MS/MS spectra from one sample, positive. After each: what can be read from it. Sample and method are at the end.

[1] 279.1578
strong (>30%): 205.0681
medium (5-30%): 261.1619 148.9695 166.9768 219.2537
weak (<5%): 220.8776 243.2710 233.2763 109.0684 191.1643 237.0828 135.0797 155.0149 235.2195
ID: Composition C16H23O4+; not identified further. A better scan would help confirm this. Much of the strong signal is not assigned to this ion. Eluted at 20.0 min.

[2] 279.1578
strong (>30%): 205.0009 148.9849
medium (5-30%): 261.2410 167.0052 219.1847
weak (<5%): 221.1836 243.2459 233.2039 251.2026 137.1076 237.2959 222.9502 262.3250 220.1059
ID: Composition C16H23O4+; not identified further. A better scan would help confirm this. Much of the strong signal is not assigned to this ion. Eluted at 20.6 min.

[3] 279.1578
strong (>30%): 149.0230 [C8H5O3+] 279.1559 [C16H23O4+ precursor]
medium (5-30%): 219.1860 261.2204 137.0958 [C9H13O+] 109.1010 [C8H13+] 123.0802 [C8H11O+] 261.1481 [C16H21O3+ (H2O lost)] 233.1181 [C14H17O3+ (C2H6O lost)] 121.1007 [C9H13+] 261.1079 221.1151 191.1043 111.0435 [C6H7O2+]
ID: C16H23O4+; most likely C16H22O4 as [M+H]+. No structure assigned. Eluted at 20.6 min.
Chance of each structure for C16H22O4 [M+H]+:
0.16 Dibutyl phthalate, CCCCOC(=O)c1ccccc1C(=O)OCCCC
0.07 Octyl hydrogen phthalate, CCCCCCCCOC(=O)c1ccccc1C(=O)O
0.04 Diisobutyl phthalate, CC(C)COC(=O)c1ccccc1C(=O)OCC(C)C
0.73 something else

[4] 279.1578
strong (>30%): 149.0229 [C8H5O3+] 279.1556
medium (5-30%): 219.1847 109.1008 [C8H13+] 137.0958 [C9H13O+] 261.1840 121.1010 [C9H13+] 261.1479 [C16H21O3+ (H2O lost)] 221.1158 [C13H17O3+ (C3H6O lost)] 123.0802 [C8H11O+] 95.0850 [C7H11+] 219.1381 [C14H19O2+ (C2H4O2 lost)] 191.1042 261.2219
ID: C16H23O4+; most likely C16H22O4 as [M+H]+. No structure assigned. Eluted at 21.9 min.
Chance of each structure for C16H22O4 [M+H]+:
0.16 Dibutyl phthalate, CCCCOC(=O)c1ccccc1C(=O)OCCCC
0.07 Octyl hydrogen phthalate, CCCCCCCCOC(=O)c1ccccc1C(=O)O
0.05 Diisobutyl phthalate, CC(C)COC(=O)c1ccccc1C(=O)OCC(C)C
0.04 MEHP, CCCCC(CC)COC(=O)c1ccccc1C(=O)O
0.68 something else

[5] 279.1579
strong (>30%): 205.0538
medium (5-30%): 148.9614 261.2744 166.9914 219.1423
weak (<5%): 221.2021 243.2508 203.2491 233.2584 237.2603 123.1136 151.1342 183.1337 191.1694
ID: Composition C16H23O4+; not identified further. A better scan would help confirm this. Much of the strong signal is not assigned to this ion. Eluted at 21.4 min.

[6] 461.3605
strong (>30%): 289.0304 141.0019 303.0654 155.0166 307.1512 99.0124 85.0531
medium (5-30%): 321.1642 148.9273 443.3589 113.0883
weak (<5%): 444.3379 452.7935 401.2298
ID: Tentative composition C29H49O4+. A better scan would help confirm this. Much of the strong signal is not assigned to this ion. Eluted at 21.8 min.

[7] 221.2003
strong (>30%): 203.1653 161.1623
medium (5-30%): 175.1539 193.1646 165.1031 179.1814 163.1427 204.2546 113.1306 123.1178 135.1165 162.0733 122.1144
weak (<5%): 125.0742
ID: Tentative composition C14H25N2+. Much of the strong signal is not assigned to this ion. Eluted at 21.4 min.

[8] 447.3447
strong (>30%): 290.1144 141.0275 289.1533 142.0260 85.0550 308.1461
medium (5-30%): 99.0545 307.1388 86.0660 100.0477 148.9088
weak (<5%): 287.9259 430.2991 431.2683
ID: Tentative composition C28H47O4+. A better scan would help confirm this. Much of the strong signal is not assigned to this ion. Eluted at 21.9 min.

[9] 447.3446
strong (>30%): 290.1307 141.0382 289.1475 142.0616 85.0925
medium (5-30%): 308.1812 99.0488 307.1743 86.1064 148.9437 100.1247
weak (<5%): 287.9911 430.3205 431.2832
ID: Tentative composition C28H47O4+. A better scan would help confirm this. Much of the strong signal is not assigned to this ion. Eluted at 21.3 min.

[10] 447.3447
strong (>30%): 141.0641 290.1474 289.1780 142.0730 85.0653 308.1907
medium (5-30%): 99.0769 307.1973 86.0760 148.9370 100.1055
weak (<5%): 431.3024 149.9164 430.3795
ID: Tentative composition C28H47O4+. A better scan would help confirm this. Much of the strong signal is not assigned to this ion. Eluted at 20.4 min.

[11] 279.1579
strong (>30%): 149.0230 [C8H5O3+] 279.1559 [C16H23O4+ precursor]
medium (5-30%): 219.1852 137.0959 [C9H13O+] 261.1460 261.2202 221.1140 191.1038 121.1008 [C9H13+] 123.0798 [C8H11O+] 109.1008 [C8H13+] 261.1089 261.1829 233.1512
ID: C16H23O4+; most likely C16H22O4 as [M+H]+. No structure assigned. Eluted at 21.7 min.
Chance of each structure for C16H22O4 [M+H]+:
0.16 Dibutyl phthalate, CCCCOC(=O)c1ccccc1C(=O)OCCCC
0.07 Octyl hydrogen phthalate, CCCCCCCCOC(=O)c1ccccc1C(=O)O
0.03 Diisobutyl phthalate, CC(C)COC(=O)c1ccccc1C(=O)OCC(C)C
0.74 something else

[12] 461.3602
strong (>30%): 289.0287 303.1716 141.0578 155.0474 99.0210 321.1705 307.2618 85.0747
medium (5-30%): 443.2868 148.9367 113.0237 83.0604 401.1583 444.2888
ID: By mass alone: 113.0237 C5H5O3+, 83.0604 C4H7N2+. Formula: undetermined. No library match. Eluted at 21.0 min.

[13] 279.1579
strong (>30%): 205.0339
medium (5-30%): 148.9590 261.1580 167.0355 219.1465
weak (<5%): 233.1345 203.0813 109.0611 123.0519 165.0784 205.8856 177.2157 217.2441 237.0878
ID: Composition C16H23O4+; not identified further. A better scan would help confirm this. Much of the strong signal is not assigned to this ion. Eluted at 21.7 min.

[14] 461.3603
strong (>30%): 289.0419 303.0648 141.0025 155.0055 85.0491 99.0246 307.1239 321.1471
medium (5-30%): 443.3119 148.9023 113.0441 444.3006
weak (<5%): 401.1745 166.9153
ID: Composition C29H49O4+; not identified further. A better scan would help confirm this. Much of the strong signal is not assigned to this ion. Eluted at 19.7 min.

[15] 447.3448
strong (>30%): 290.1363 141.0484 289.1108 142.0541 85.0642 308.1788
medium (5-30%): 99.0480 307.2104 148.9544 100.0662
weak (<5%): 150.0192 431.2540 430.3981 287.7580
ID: Tentative composition C28H47O4+. A better scan would help confirm this. Much of the strong signal is not assigned to this ion. Eluted at 21.7 min.

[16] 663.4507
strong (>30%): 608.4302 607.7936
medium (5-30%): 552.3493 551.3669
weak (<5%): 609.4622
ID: Composition C42H64O4P+; not identified further. A better scan would help confirm this. Eluted at 20.9 min.

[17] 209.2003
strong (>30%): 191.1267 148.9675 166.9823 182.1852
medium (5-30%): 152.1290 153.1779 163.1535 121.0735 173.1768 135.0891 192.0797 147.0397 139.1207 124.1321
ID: Formula: undetermined. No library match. Eluted at 19.8 min.

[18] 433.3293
strong (>30%): 149.0229 [C8H5O3+] 98.9835
medium (5-30%): 133.0848 210.9507 208.9515
weak (<5%): 358.2688 168.8780 286.9540 336.1741 194.9804 112.1257
ID: Tentative composition C27H45O4+. Eluted at 20.6 min.
Chance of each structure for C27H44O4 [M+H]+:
0.16 2-O-decyl 1-O-nonyl benzene-1,2-dicarboxylate, CCCCCCCCCCOC(=O)c1ccccc1C(=O)OCCCCCCCCC
0.84 something else

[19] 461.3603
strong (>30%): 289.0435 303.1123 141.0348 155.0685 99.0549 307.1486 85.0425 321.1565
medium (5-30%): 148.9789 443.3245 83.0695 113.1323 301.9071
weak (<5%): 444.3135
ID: By mass alone: 113.1323 C8H17+, 99.0549 C4H7N2O+. Formula: undetermined. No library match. Eluted at 21.2 min.

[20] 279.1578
strong (>30%): 279.1559 [C16H23O4+ precursor] 149.0228 [C8H5O3+]
medium (5-30%): 219.1854 109.1007 [C8H13+] 137.0955 [C9H13O+] 261.1459 95.0849 [C7H11+] 123.0800 [C8H11O+] 163.1117 [C11H15O+] 233.1535 [C15H21O2+ (CH2O2 lost)] 261.1095 221.1146 191.1037 233.1154 [C14H17O3+ (C2H6O lost)]
ID: C16H23O4+; most likely C16H22O4 as [M+H]+. No structure assigned. Eluted at 19.8 min.
Chance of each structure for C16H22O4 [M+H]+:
0.16 Dibutyl phthalate, CCCCOC(=O)c1ccccc1C(=O)OCCCC
0.04 bis(prop-1-ynyl) decanedioate, CC#COC(=O)CCCCCCCCC(=O)OC#CC
0.03 Octyl hydrogen phthalate, CCCCCCCCOC(=O)c1ccccc1C(=O)O
0.77 something else

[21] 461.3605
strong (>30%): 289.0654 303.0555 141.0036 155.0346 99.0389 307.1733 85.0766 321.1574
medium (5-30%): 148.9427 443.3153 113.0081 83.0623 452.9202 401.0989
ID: By mass alone: 155.0346 C7H7O4+, 85.0766 C4H9N2+. Formula: undetermined. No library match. Eluted at 21.6 min.

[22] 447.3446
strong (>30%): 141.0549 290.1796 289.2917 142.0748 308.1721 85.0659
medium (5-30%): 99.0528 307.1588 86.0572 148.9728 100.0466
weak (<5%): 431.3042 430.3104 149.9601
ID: Tentative composition C28H47O4+. A better scan would help confirm this. Much of the strong signal is not assigned to this ion. Eluted at 20.8 min.

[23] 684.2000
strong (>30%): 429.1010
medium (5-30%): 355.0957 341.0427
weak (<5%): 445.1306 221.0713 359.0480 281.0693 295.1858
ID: Likely siloxane background ion. A better scan would help confirm this. Eluted at 21.5 min.

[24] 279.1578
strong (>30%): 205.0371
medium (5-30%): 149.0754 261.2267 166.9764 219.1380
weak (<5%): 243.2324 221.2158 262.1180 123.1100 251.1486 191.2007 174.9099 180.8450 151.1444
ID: Composition C16H23O4+; not identified further. A better scan would help confirm this. Much of the strong signal is not assigned to this ion. Eluted at 19.8 min.

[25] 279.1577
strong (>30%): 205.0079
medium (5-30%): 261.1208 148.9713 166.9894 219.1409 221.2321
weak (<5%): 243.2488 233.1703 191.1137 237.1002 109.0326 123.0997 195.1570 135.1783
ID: Composition C16H23O4+; not identified further. A better scan would help confirm this. Much of the strong signal is not assigned to this ion. Eluted at 20.8 min.

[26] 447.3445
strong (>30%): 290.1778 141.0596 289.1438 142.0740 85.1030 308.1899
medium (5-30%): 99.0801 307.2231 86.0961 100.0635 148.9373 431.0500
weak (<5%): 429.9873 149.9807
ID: Tentative composition C28H47O4+. A better scan would help confirm this. Much of the strong signal is not assigned to this ion. Eluted at 21.1 min.

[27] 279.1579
strong (>30%): 149.0229 [C8H5O3+] 279.1560 [C16H23O4+ precursor]
medium (5-30%): 219.1855 137.0955 [C9H13O+] 191.1043 221.1164 [C13H17O3+ (C3H6O lost)] 261.1098 261.1825 261.2211 95.0851 [C7H11+] 109.1008 [C8H13+] 121.1011 [C9H13+] 123.1170 [C9H15+] 243.2113
ID: C16H23O4+; most likely C16H22O4 as [M+H]+. No structure assigned. Eluted at 21.4 min.
Chance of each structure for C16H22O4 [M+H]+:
0.16 Dibutyl phthalate, CCCCOC(=O)c1ccccc1C(=O)OCCCC
0.08 Octyl hydrogen phthalate, CCCCCCCCOC(=O)c1ccccc1C(=O)O
0.04 Diisobutyl phthalate, CC(C)COC(=O)c1ccccc1C(=O)OCC(C)C
0.03 MEHP, CCCCC(CC)COC(=O)c1ccccc1C(=O)O
0.69 something else

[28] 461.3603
strong (>30%): 149.0229 [C8H5O3+]
weak (<5%): 167.0336 255.1192 99.1161 269.1346 123.0411 181.0827 329.1581 195.0988
ID: C29H49O4+; most likely C29H48O4 as [M+H]+. No structure assigned. Likely class: Benzene and substituted derivatives. Eluted at 19.7 min.
Chance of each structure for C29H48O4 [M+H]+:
0.23 1-O-decyl 2-O-undecyl benzene-1,2-dicarboxylate, CCCCCCCCCCCOC(=O)c1ccccc1C(=O)OCCCCCCCCCC
0.11 2-henicosoxycarbonylbenzoic acid, CCCCCCCCCCCCCCCCCCCCCOC(=O)c1ccccc1C(=O)O
0.66 something else

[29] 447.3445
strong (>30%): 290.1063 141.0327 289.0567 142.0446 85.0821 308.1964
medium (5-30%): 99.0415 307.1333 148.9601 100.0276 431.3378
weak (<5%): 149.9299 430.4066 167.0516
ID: Tentative composition C28H47O4+. A better scan would help confirm this. Much of the strong signal is not assigned to this ion. Eluted at 19.8 min.

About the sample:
Acquired on: LTQ Velos ETD
Method: LC-MS/MS lipidomics positive mode
Run type: blank
Title: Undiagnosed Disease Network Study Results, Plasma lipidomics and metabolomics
